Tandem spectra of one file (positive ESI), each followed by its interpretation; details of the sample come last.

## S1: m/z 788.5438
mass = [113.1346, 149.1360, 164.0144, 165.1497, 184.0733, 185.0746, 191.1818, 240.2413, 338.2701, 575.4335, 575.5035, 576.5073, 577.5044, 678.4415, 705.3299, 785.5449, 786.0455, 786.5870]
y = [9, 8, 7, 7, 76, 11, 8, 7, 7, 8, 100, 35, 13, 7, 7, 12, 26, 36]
annotation = ["", "", "", "", "C5H15NO4P+", "", "", "", "C20H36NO3+", "C35H59O6+", "C37H67O4+", "", "C33H69O7+", "", "", "", "", ""]
Annotation: Likely the lipid PS 36:2 (C42H78NO10P, [M+H]+). Retention time: 608 s.

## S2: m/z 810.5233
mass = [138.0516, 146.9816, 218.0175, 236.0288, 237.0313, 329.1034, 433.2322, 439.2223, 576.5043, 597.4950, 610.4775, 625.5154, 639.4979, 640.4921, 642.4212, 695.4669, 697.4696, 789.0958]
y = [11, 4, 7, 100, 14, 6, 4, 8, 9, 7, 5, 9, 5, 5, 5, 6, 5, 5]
annotation = ["C5H9NNaO2+", "C2H5NaO4P+", "C5H10NNaO5P+", "C5H12NNaO6P+", "", "C18H17O6+", "", "", "", "", "", "", "", "", "", "", "", ""]
Annotation: Likely formula C42H78NO10P ([M+Na]+, ion C42H78NNaO10P+). A better scan would help confirm this. Retention time: 608 s.
Candidates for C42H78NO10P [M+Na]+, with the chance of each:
  CCCCCC=CCC=CCCCCCCCC(=O)OC(COC(=O)CCCCCCCCCCCCCCC)COP(=O)(O)OCCNC(C)C(=O)O (0.30)
  something else (0.70)

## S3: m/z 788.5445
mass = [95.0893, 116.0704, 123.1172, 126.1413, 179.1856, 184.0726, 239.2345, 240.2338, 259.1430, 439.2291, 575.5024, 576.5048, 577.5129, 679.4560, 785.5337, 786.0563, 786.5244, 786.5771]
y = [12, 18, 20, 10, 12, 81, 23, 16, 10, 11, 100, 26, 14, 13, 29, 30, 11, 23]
annotation = ["", "C5H10NO2+", "C9H15+", "", "", "C5H15NO4P+", "", "C15H30NO+", "", "", "C37H67O4+", "", "", "C35H68O10P+", "", "", "", ""]
Annotation: Likely formula C42H78NO10P ([M+H]+, ion C42H79NO10P+). Likely class: Glycerophospholipids. Retention time: 609 s.
Candidates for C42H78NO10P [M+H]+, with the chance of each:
  CCCCCC=CCC=CCCCCCCCC(=O)OC(COC(=O)CCCCCCCCCCCCCCC)COP(=O)(O)OCCNC(C)C(=O)O (0.19)
  something else (0.81)

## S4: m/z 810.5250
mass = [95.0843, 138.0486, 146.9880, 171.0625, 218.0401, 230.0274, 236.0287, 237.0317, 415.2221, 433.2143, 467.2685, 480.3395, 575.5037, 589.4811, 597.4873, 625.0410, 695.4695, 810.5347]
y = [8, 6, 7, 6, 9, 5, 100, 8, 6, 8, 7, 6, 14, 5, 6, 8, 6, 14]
annotation = ["", "", "", "C6H12NaO4+", "", "C6H9NNaO7+", "C5H12NNaO6P+", "", "", "", "", "", "", "", "", "", "", "C42H78NNaO10P+ precursor"]
Annotation: Ion formula probably C42H78NNaO10P+. A better scan would help confirm this. Retention time: 613 s.

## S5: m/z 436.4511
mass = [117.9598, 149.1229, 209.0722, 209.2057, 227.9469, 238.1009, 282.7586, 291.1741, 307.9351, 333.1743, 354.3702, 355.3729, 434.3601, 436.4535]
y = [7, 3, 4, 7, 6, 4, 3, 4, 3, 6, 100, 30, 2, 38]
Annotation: Ion formula C29H58NO+; adduct and structure open. A better scan would help confirm this. Retention time: 614 s.

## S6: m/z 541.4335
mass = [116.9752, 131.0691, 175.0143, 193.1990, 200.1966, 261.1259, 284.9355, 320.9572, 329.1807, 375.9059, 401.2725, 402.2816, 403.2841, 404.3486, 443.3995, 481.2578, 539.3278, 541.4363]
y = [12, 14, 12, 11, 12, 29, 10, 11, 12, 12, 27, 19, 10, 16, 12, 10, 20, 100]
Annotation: Ion formula probably C30H63NaO4P+. Another ion of the same compound would help confirm this. Some main peaks are unassigned, so the spectrum may be mixed. Retention time: 615 s.

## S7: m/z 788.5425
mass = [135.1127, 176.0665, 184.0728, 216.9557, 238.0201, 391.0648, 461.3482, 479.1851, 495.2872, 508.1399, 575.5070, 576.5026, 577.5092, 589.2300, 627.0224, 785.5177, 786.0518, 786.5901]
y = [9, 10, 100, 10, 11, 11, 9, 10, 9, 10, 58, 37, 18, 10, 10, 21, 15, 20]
annotation = ["", "", "C5H15NO4P+", "", "", "", "C25H49O7+", "", "", "", "", "", "", "", "", "", "", ""]
Annotation: A weak lead: PS 36:2, C42H78NO10P, [M+H]+. Retention time: 615 s.

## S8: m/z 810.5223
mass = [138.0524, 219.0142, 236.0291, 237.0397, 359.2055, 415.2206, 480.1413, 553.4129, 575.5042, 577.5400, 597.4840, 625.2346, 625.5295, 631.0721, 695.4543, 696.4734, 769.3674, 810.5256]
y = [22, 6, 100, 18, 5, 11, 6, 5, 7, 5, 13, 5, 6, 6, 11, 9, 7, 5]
annotation = ["C5H9NNaO2+", "", "C5H12NNaO6P+", "C11H9O6+", "", "", "", "", "", "", "", "", "", "", "", "", "", "C42H78NNaO10P+ precursor"]
Annotation: Likely formula C42H78NO10P ([M+Na]+, ion C42H78NNaO10P+). Likely class: Glycerophospholipids. A better scan would help confirm this. Retention time: 615 s.
Candidates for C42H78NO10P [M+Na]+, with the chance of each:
  CCCCCC=CCC=CCCCCCCCC(=O)OC(COC(=O)CCCCCCCCCCCCCCC)COP(=O)(O)OCCNC(C)C(=O)O (0.38)
  something else (0.62)

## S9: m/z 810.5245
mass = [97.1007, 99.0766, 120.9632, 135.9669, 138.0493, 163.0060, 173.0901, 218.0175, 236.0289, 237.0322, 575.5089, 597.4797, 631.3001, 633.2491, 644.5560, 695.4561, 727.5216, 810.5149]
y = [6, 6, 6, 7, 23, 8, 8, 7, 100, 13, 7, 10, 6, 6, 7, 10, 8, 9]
annotation = ["C7H13+", "", "", "", "", "", "", "C5H10NNaO5P+", "C5H12NNaO6P+", "", "", "", "", "", "", "", "", ""]
Annotation: A weak lead: PS 36:2, C42H78NO10P, [M+Na]+. Retention time: 616 s.

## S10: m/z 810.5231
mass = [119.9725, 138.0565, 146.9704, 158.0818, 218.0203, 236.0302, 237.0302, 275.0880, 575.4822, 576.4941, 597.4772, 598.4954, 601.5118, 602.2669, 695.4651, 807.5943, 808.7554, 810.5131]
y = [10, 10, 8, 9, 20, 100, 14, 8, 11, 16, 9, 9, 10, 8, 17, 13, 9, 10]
annotation = ["", "", "", "C7H12NO3+", "", "", "", "", "", "", "", "", "", "", "", "", "", ""]
Annotation: Ion formula probably C42H78NNaO10P+. Likely class: Glycerophospholipids. Retention time: 617 s.

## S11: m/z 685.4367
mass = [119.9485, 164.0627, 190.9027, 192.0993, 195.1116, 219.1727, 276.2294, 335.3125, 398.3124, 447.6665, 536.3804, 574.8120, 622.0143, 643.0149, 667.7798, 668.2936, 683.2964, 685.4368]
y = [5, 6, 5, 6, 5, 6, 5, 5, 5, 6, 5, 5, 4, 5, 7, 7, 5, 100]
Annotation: Ion formula C42H63NaO4P+; adduct and structure open. Another ion of the same compound would help confirm this. Retention time: 618 s.

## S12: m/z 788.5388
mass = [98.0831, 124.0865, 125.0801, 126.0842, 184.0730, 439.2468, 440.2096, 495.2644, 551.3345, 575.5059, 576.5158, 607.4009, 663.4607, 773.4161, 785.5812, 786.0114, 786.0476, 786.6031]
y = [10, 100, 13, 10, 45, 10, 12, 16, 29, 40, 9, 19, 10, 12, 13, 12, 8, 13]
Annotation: Ion formula probably C42H79NO10P+. A better scan would help confirm this. Some main peaks are unassigned, so the spectrum may be mixed. Retention time: 624 s.

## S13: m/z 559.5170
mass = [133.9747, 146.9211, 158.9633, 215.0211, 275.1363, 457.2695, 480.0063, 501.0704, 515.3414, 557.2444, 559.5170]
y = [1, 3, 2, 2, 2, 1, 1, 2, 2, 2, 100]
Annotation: Ion formula probably C34H68N2NaO2+. Another ion of the same compound would help confirm this. Retention time: 625 s.

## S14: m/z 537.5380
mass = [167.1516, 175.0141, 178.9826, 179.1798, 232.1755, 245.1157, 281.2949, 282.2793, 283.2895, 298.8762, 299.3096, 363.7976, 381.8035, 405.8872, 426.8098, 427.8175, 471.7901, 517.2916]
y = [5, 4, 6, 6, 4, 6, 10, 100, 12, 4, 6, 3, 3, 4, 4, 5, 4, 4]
annotation = ["", "", "", "C13H23+", "", "", "C18H37N2+", "C18H36NO+", "", "", "", "", "", "", "", "", "", ""]
Annotation: Likely formula C34H68N2O2 ([M+H]+, ion C34H69N2O2+). A better scan would help confirm this. Retention time: 626 s.
Candidates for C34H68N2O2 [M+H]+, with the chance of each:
  N-[2-(hexadecanoylamino)ethyl]hexadecanamide, CCCCCCCCCCCCCCCC(=O)NCCNC(=O)CCCCCCCCCCCCCCC (0.41)
  something else (0.59)

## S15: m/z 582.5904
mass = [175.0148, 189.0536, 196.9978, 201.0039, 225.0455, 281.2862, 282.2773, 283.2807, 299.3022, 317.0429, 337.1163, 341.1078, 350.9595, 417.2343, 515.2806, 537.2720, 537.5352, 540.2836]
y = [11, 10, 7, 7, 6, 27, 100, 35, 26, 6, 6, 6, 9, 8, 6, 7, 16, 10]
annotation = ["", "", "", "", "", "C19H37O+", "C18H36NO+", "", "", "", "", "", "", "", "", "", "C34H69N2O2+ (C2H7N lost)", ""]
Annotation: Tentatively N-[2-(hexadecanoylamino)ethyl]octadecanamide, CCCCCCCCCCCCCCCCCC(=O)NCCNC(=O)CCCCCCCCCCCCCCC or a related isomer (C36H72N2O2, [M+NH4]+). A better scan would help confirm this. Retention time: 630 s.
Candidates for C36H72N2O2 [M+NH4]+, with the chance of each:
  N-[2-(hexadecanoylamino)ethyl]octadecanamide, CCCCCCCCCCCCCCCCCC(=O)NCCNC(=O)CCCCCCCCCCCCCCC (0.59)
  something else (0.41)

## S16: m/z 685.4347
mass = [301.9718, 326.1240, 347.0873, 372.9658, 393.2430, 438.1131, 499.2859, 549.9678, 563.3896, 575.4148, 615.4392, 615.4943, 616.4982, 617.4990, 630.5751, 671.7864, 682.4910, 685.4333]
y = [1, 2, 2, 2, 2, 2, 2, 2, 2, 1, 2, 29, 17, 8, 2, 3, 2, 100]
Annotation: Ion formula probably C42H63NaO4P+. Another ion of the same compound would help confirm this. Retention time: 632 s.

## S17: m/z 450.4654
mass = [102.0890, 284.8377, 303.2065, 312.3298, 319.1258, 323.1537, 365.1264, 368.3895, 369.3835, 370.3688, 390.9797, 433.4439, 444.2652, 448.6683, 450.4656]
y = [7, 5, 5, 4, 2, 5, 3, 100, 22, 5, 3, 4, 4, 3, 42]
annotation = ["", "", "", "", "", "", "", "C24H50NO+ (C6H10 lost)", "", "", "", "", "", "", "C30H60NO+ precursor"]
Annotation: Likely formula C30H59NO ([M+H]+, ion C30H60NO+). Likely class: Fatty Acyls. A better scan would help confirm this. Retention time: 636 s.

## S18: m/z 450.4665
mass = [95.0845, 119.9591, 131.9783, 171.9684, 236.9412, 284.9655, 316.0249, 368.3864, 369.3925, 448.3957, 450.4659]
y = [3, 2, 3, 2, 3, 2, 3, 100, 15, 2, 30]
annotation = ["", "", "", "", "", "", "", "C24H50NO+ (C6H10 lost)", "", "", "C30H60NO+ precursor"]
Annotation: Ion formula probably C30H60NO+. A better scan would help confirm this. Retention time: 637 s.

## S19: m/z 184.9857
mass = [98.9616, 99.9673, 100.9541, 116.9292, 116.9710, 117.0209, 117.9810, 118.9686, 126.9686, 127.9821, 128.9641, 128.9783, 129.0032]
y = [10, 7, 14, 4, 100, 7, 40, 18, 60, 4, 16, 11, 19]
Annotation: Reads as inorganic or metal-containing ion. Retention time: 666 s.

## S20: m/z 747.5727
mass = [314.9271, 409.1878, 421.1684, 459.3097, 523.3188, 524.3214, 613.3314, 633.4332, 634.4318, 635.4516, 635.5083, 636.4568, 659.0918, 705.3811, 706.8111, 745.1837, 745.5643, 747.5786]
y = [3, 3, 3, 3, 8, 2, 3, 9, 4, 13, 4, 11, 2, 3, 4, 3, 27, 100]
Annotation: Formula candidates: C45H79O8+ (score 0.15, explains 48%). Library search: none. Retention time: 668 s.

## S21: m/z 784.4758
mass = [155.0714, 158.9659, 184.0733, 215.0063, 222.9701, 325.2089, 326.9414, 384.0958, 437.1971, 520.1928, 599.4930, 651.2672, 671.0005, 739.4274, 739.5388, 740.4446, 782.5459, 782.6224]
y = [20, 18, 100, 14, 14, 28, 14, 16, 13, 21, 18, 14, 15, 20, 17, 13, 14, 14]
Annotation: Ion formula probably C41H71NO11P+. Retention time: 670 s.

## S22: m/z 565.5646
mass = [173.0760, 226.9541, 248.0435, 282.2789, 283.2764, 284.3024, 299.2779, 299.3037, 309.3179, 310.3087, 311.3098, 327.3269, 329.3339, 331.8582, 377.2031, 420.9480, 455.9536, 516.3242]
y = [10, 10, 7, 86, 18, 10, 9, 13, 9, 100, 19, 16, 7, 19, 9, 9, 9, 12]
annotation = ["", "", "", "C18H36NO+", "C17H35N2O+", "", "", "C18H39N2O+", "C21H41O+", "C20H40NO+", "", "C21H43O2+", "", "", "", "", "", ""]
Annotation: Ion formula probably C36H73N2O2+. Retention time: 687 s.
Candidates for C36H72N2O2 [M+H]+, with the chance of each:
  N-[2-(hexadecanoylamino)ethyl]octadecanamide, CCCCCCCCCCCCCCCCCC(=O)NCCNC(=O)CCCCCCCCCCCCCCC (0.38)
  something else (0.62)

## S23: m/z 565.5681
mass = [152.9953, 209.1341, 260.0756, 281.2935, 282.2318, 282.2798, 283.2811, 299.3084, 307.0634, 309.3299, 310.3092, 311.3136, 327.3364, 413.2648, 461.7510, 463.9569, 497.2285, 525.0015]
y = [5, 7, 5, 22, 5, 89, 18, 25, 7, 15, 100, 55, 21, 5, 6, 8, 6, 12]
annotation = ["", "", "", "C18H37N2+", "", "C18H36NO+", "", "", "", "", "C20H40NO+", "", "C20H43N2O+", "", "", "", "", ""]
Annotation: [M+H]+ of C36H72N2O2; probably N-[2-(hexadecanoylamino)ethyl]octadecanamide, CCCCCCCCCCCCCCCCCC(=O)NCCNC(=O)CCCCCCCCCCCCCCC or a near isomer. Retention time: 689 s.
Candidates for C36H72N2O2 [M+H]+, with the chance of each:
  N-[2-(hexadecanoylamino)ethyl]octadecanamide, CCCCCCCCCCCCCCCCCC(=O)NCCNC(=O)CCCCCCCCCCCCCCC (0.72)
  something else (0.28)

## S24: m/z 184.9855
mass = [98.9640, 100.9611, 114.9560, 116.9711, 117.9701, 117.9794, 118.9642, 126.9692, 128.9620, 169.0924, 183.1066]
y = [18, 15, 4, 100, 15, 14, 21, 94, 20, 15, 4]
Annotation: Reads as inorganic or metal-containing ion. Retention time: 692 s.

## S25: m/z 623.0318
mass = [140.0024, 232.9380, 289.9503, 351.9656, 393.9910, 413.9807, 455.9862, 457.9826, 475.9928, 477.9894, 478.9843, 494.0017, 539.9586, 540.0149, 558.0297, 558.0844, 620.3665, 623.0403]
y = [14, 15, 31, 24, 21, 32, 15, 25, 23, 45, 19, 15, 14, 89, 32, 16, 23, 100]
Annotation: No formula scored well. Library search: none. Retention time: 697 s.

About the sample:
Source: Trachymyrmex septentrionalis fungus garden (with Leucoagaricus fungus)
Instrument: maXis
Sample: latitude and longitude as deposited: 33.08 N, 81.77 W; setting: Georgia (colony collection site); health: healthy; material: fungus garden; method: UPLC C18 reversed phase, maXis Q-TOF, ESI positive; extract: dichloromethane-methanol 2:1
Title: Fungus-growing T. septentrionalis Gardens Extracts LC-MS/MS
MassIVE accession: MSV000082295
